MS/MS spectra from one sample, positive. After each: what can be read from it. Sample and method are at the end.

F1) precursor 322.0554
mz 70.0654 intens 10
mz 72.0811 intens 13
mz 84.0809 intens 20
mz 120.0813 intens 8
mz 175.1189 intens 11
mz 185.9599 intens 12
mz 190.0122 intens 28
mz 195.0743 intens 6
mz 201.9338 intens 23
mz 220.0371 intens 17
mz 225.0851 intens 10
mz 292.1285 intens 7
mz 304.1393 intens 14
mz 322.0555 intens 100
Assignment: Reads as inorganic or metal-containing ion. A better scan would help confirm this. Estimated probability 0.78. Elutes at 0.3 min.

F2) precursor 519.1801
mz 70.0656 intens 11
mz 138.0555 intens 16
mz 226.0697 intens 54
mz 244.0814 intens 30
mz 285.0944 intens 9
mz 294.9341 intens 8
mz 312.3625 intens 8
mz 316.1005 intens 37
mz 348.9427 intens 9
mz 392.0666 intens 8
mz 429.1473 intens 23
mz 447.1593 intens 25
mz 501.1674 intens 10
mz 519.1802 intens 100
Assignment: Losses from the precursor: C8H13NO5 to 316.1005. Peaks explained: 316.1005 C11H19NNaO8+, 226.0697 C8H13NNaO5+. [M+Na]+ of C19H32N2O13, probably (NAG)(NAM)-None, CC(=O)NC1C(OC2C(CO)OC(O)C(NC(C)=O)C2OC(C)C(=O)O)OC(CO)C(O)C1O. Class: Organooxygen compounds. Estimated probability 0.71. Elutes at 0.4 min.
Candidates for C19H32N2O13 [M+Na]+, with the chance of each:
0.71 (NAG)(NAM)-None, CC(=O)NC1C(OC2C(CO)OC(O)C(NC(C)=O)C2OC(C)C(=O)O)OC(CO)C(O)C1O
0.10 CC(=O)NC(C=O)C(OC(C)C(=O)O)C(OC1OC(CO)C(O)C(O)C1NC(C)=O)C(O)CO
0.03 beta-MurNAc-(1->4)-GlcpNAc, CC(=O)NC1C(O)OC(CO)C(OC2OC(CO)C(O)C(OC(C)C(=O)O)C2NC(C)=O)C1O
0.16 other

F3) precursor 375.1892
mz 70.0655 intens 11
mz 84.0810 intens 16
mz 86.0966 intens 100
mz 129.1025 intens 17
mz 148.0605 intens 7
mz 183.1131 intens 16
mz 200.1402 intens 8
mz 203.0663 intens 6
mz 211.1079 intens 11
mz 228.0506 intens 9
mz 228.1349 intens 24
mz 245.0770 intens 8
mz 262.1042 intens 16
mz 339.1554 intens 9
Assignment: Ion C15H27N4O7+, likely [M+H]+ of C15H26N4O7; structure open. Estimated probability 0.90. Elutes at 0.5 min.

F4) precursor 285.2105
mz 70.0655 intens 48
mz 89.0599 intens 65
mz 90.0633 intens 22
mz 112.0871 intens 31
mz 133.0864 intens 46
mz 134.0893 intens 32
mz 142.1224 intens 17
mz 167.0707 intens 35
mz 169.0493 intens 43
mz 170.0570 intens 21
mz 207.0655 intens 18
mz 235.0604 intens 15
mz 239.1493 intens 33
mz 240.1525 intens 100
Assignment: Losses from the precursor: C2H7N to 240.1525. Ion formula probably C12H30NO6+. What was isolated is the M+1 isotope of that ion. Elutes at 0.7 min.

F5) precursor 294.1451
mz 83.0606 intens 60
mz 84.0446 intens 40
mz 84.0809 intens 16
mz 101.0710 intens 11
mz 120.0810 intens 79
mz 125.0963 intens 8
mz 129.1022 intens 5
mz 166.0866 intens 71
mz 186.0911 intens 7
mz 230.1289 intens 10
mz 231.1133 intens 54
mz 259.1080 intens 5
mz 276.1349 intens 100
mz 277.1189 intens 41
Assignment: Losses from the precursor: NH3 to 277.1189, H2O to 276.1349, CH2O2 + H2O to 230.1289. Tentatively Gln-Phe, NC(=O)CCC(N)C(=O)NC(Cc1ccccc1)C(=O)O or a related isomer (C14H19N3O4, [M+H]+). Estimated probability 0.69. Elutes at 0.8 min.
Candidates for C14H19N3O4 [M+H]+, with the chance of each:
0.69 Gln-Phe, NC(=O)CCC(N)C(=O)NC(Cc1ccccc1)C(=O)O
0.31 other

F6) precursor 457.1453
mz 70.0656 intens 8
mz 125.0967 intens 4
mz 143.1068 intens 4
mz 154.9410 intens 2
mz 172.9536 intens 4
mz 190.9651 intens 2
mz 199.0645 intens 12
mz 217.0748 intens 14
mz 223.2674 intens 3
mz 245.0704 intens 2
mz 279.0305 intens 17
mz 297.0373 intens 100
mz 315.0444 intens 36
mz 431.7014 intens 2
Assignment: Fragments with one fitting formula: 70.0656 C4H8N+. No formula scored well. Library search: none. Elutes at 0.8 min.

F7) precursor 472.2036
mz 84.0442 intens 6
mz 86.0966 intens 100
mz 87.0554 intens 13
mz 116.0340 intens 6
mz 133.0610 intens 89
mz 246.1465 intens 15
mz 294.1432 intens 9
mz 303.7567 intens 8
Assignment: Fragments: 133.0610 C4H9N2O3+, 116.0340 C4H6NO3+, 87.0554 C3H7N2O+, 86.0966 C5H12N+, 84.0442 C4H6NO+. Ion formula probably C19H30N5O9+. Estimated probability 0.61. Elutes at 1.0 min.
Candidates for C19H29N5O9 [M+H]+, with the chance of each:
0.15 CC(C)CC(NC(=O)C(CC(=O)O)NC(=O)C1CCC(=O)N1)C(=O)NC(CC(N)=O)C(=O)O (in silico)
0.85 other

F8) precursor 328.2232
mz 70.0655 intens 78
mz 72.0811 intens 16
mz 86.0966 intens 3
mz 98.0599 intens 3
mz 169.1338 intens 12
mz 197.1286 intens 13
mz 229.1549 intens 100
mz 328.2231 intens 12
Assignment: Fragment formulas: 229.1549 C11H21N2O3+, 197.1286 C10H17N2O2+, 72.0811 C4H10N+, 70.0655 C4H8N+. Tentatively Diprotin B, CC(C)CC(NC(=O)C1CCCN1C(=O)C(N)C(C)C)C(=O)O or a related isomer (C16H29N3O4, [M+H]+). Estimated probability 0.52. Elutes at 2.2 min.
Candidates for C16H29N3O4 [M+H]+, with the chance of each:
0.30 Diprotin B, CC(C)CC(NC(=O)C1CCCN1C(=O)C(N)C(C)C)C(=O)O
0.11 CCC(C)C(NC(=O)C1CCCN1C(=O)C(N)C(C)C)C(=O)O
0.59 other

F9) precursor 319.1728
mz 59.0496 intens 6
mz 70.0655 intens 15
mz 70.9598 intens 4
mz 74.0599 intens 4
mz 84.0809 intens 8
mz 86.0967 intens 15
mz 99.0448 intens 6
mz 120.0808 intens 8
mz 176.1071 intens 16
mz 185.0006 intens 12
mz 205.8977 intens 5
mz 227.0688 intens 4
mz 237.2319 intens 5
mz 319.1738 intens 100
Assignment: Fragments with one fitting formula: 120.0808 C8H10N+, 99.0448 C5H7O2+, 86.0967 C5H12N+, 84.0809 C5H10N+, 70.0655 C4H8N+. No formula scored well. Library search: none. Elutes at 2.3 min.

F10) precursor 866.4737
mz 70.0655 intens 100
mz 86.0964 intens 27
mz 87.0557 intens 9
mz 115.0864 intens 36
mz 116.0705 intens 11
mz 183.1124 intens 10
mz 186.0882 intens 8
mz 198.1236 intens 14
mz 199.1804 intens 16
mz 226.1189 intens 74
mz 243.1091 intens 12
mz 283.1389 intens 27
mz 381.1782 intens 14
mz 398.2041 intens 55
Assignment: Fragments with one fitting formula: 116.0705 C5H10NO2+, 115.0864 C5H11N2O+, 87.0557 C3H7N2O+, 86.0964 C5H12N+, 70.0655 C4H8N+. No formula scored well. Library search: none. Elutes at 2.3 min.

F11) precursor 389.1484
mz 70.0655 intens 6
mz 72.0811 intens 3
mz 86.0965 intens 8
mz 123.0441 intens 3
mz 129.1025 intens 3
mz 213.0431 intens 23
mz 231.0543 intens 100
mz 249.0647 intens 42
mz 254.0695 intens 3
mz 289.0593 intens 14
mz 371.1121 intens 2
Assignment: Fragments with one fitting formula: 86.0965 C5H12N+, 70.0655 C4H8N+. No formula scored well. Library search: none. Elutes at 2.5 min.

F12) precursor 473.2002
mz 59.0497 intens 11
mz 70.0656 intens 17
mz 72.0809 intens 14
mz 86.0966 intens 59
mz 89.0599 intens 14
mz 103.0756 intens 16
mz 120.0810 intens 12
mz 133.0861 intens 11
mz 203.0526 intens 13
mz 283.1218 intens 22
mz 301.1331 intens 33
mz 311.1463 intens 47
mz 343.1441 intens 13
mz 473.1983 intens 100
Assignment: Losses from the precursor: C6H10O5 to 311.1463. Fragments with one fitting formula: 103.0756 C5H11O2+, 89.0599 C4H9O2+, 86.0966 C5H12N+, 72.0809 C4H10N+, 70.0656 C4H8N+. No formula scored well. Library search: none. Elutes at 2.8 min.

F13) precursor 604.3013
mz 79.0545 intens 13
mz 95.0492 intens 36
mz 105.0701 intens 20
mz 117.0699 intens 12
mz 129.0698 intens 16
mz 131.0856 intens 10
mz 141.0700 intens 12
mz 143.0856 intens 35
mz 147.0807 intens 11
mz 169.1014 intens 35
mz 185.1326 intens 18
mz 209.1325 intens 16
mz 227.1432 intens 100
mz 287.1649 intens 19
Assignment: Fragments with one fitting formula: 169.1014 C13H13+, 143.0856 C11H11+, 129.0698 C10H9+, 105.0701 C8H9+, 95.0492 C6H7O+. Ranked ion formulas (unconfirmed): C34H42N3O7+, score 0.09. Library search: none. Elutes at 4.3 min.

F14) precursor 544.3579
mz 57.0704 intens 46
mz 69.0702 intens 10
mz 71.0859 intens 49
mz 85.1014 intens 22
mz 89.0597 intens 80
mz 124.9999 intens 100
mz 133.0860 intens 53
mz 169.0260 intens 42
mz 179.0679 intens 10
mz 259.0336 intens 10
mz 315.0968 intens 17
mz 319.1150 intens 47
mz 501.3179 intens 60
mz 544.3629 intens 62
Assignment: Fragments with one fitting formula: 133.0860 C6H13O3+, 89.0597 C4H9O2+, 85.1014 C6H13+, 71.0859 C5H11+, 57.0704 C4H9+. No formula scored well. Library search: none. Elutes at 4.9 min.

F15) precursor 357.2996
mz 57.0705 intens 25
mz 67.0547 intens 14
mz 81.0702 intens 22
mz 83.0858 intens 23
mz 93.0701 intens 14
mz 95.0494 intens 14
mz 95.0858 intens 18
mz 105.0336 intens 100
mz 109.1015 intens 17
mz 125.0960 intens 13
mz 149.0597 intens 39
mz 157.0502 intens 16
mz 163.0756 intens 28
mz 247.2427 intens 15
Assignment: Ion C21H41O4+, likely [M+H]+ of C21H40O4; structure open. Estimated probability 0.95. Elutes at 5.3 min.

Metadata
Organism or sample type: Homo sapiens
Acquired on: Q Exactive
Clinical group: Staphylococcus aureus device infection
Extract: methanol-water (4:1)
Time: day 34
Method: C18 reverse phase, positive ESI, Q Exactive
Material: saliva swab
Treatment: bacteriophage therapy with antibiotics
Data set: Bacteriophage
Tags: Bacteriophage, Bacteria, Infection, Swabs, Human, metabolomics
